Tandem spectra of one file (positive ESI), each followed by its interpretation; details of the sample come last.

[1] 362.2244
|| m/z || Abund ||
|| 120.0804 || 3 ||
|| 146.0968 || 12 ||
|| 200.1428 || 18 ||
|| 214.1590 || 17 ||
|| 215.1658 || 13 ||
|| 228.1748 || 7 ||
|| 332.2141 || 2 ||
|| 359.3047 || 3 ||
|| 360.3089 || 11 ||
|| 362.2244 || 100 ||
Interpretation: Precursor loses CH2O to 332.2141. Low-mass fragments fit 146.0968 C10H12N+, 120.0804 C8H10N+. Formula candidates: C21H33NO2P+, score 0.43; C23H28N3O+, score 0.19; C22H33ClNO+, score 0.13. RT = 408 s

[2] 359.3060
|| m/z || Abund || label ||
|| 81.0694 || 5 || C6H9+ ||
|| 96.0808 || 10 || C6H10N+ ||
|| 98.0965 || 12 || C6H12N+ ||
|| 107.0854 || 7 || C8H11+ ||
|| 109.1005 || 5 || C8H13+ ||
|| 110.0967 || 6 || C7H12N+ ||
|| 146.0964 || 8 || C10H12N+ ||
|| 200.1427 || 14 || C14H18N+ (loss of C9H21NO) ||
|| 214.1588 || 13 || C15H20N+ (loss of C8H19NO) ||
|| 215.1660 || 11 ||  ||
|| 228.1753 || 8 || C16H22N+ (loss of C7H17NO) ||
|| 359.3058 || 100 || C23H39N2O+ precursor ||
Interpretation: Best ion formula, uncertain: C23H39N2O+. RT = 408 s

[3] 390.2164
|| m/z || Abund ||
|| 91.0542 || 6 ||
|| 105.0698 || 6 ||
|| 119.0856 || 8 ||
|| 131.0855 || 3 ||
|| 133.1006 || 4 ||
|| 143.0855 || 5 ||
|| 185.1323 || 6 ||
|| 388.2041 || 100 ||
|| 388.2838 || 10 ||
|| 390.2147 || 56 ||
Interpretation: Low-mass fragments fit 119.0856 C9H11+, 105.0698 C8H9+, 91.0542 C7H7+. Formula candidates: C24H28N3O2+, score 0.45. RT = 408 s

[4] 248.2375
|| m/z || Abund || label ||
|| 79.0544 || 5 || C6H7+ (loss of C11H23N) ||
|| 81.0702 || 5 || C6H9+ (loss of C11H21N) ||
|| 93.0701 || 7 || C7H9+ (loss of C10H21N) ||
|| 95.0852 || 6 || C7H11+ (loss of C10H19N) ||
|| 246.2218 || 12 ||  ||
|| 248.2370 || 100 || C17H30N+ precursor ||
Interpretation: The ion is C17H30N+. RT = 422 s

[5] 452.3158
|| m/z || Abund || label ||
|| 105.0698 || 8 || C8H9+ ||
|| 122.0963 || 14 || C8H12N+ ||
|| 162.1271 || 8 || C11H16N+ ||
|| 232.2058 || 7 || C16H26N+ ||
|| 452.3157 || 100 || C29H42NO3+ precursor ||
Interpretation: Best ion formula, uncertain: C29H42NO3+. RT = 432 s

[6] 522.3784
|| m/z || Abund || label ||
|| 86.0967 || 4 || C5H12N+ ||
|| 158.0922 || 5 ||  ||
|| 504.3679 || 10 || C30H50NO5+ (loss of H2O) ||
|| 522.3791 || 100 || C30H52NO6+ precursor ||
Interpretation: Best ion formula, uncertain: C30H52NO6+. RT = 442 s

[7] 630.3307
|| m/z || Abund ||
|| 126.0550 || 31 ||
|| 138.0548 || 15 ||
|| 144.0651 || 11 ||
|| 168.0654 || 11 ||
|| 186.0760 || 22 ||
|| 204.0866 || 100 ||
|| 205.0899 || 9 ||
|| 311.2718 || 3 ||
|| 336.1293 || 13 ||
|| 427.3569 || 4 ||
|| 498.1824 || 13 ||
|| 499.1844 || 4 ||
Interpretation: Low-mass fragments fit 144.0651 C6H10NO3+. Formula candidates: C31H52NO10S+, score 0.13. RT = 487 s

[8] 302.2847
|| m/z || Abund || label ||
|| 84.0809 || 24 || C5H10N+ ||
|| 138.1278 || 8 || C9H16N+ (loss of C12H20) ||
|| 302.2838 || 100 || C21H36N+ precursor ||
Interpretation: C21H36N+; most likely C21H35N as [M+H]+. No structure assigned. RT = 492 s

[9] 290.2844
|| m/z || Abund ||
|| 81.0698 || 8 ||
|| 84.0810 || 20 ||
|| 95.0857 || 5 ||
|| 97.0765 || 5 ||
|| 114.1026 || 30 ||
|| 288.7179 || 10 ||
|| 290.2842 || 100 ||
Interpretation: Low-mass fragments fit 95.0857 C7H11+, 84.0810 C5H10N+, 81.0698 C6H9+. Often a marker: 84.0810 (lysine or pipecolate immonium); isomers are possible. RT = 502 s

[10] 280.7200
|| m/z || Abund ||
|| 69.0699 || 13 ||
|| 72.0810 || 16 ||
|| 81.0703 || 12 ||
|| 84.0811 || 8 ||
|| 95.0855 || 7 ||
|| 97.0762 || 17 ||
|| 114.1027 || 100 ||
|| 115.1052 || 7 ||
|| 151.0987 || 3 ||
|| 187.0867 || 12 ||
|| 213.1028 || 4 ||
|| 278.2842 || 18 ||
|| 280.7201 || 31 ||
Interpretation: Low-mass fragments fit 72.0810 C4H10N+, 69.0699 C5H9+. RT = 507 s

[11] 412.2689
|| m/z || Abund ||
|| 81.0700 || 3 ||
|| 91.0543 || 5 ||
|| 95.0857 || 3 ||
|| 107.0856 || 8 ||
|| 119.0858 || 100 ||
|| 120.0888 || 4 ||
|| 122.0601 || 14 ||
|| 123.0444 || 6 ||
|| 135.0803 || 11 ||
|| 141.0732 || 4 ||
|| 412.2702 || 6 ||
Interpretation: Formula candidates: C22H38NO6+, score 0.73. If C22H38NO6+: fragments: 135.0803 C9H11O+, 123.0444 C7H7O2+, 122.0601 C7H8NO+, 119.0858 C9H11+, 107.0856 C8H11+, 91.0543 C7H7+. RT = 513 s

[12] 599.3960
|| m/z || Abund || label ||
|| 109.0761 || 15 ||  ||
|| 295.1542 || 3 || C16H23O5+ ||
|| 296.1637 || 12 ||  ||
|| 307.1558 || 18 || C17H23O5+ ||
|| 308.1592 || 3 ||  ||
|| 321.1714 || 22 || C18H25O5+ ||
|| 322.1754 || 5 ||  ||
|| 333.2076 || 20 || C20H29O4+ ||
|| 334.2109 || 3 ||  ||
|| 335.1869 || 10 || C19H27O5+ ||
|| 336.1880 || 3 ||  ||
|| 349.2016 || 5 || C20H29O5+ ||
|| 350.2104 || 17 ||  ||
|| 351.2127 || 4 ||  ||
|| 555.4056 || 41 || C35H55O5+ (loss of CO2) ||
|| 556.4089 || 16 ||  ||
|| 557.4141 || 3 ||  ||
|| 599.3954 || 100 || C36H55O7+ precursor ||
Interpretation: Best ion formula, uncertain: C36H55O7+. A better scan would help confirm this. RT = 521 s

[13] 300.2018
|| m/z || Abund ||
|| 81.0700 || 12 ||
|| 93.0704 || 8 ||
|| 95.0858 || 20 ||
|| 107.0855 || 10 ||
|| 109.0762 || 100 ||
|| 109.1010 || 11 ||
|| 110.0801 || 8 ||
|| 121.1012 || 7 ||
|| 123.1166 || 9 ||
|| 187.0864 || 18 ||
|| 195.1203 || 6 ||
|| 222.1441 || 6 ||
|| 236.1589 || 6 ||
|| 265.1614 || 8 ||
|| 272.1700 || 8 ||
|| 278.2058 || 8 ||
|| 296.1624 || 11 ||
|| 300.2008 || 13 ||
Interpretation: Low-mass fragments fit 109.0762 C6H9N2+, 95.0858 C7H11+, 93.0704 C7H9+, 81.0700 C6H9+. RT = 522 s

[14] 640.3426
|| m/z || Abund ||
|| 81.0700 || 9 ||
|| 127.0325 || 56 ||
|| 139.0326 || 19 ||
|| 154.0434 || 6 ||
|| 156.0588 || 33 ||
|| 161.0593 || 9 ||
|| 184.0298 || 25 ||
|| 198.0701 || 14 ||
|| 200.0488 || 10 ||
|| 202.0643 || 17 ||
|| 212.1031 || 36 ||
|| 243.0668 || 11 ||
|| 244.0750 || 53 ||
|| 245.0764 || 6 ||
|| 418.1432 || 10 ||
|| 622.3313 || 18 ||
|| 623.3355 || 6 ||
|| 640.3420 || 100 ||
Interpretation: Precursor loses H2O to 622.3313. Low-mass fragments fit 81.0700 C6H9+. Formula candidates: C35H50N3O6S+, score 0.09. RT = 529 s

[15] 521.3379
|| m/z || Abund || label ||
|| 246.0995 || 9 ||  ||
|| 257.0941 || 6 || C19H13O+ ||
|| 259.1080 || 42 || C14H15N2O3+ ||
|| 260.1129 || 7 ||  ||
|| 271.1075 || 5 || C15H15N2O3+ ||
|| 311.1393 || 6 || C18H19N2O3+ ||
|| 503.3261 || 16 || C32H43N2O3+ (loss of H2O) ||
|| 504.3313 || 6 ||  ||
|| 519.3591 || 21 ||  ||
|| 521.3372 || 100 || C32H45N2O4+ precursor ||
Interpretation: Best ion formula, uncertain: C32H45N2O4+. RT = 533 s

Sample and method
Source: Ircinia (sponge)
Study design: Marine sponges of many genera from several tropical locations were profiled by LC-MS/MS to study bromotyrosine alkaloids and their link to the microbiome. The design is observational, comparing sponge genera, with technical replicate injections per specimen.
Sample metadata: material: frozen sponge tissue; extract: dichloromethane-methanol (1:1); setting: Solomon Islands; method: C18 reversed phase, positive ESI, Bruker ImpactII Qq-TOF
Dataset: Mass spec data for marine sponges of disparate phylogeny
Keywords: Marine sponge, Natural products
Repository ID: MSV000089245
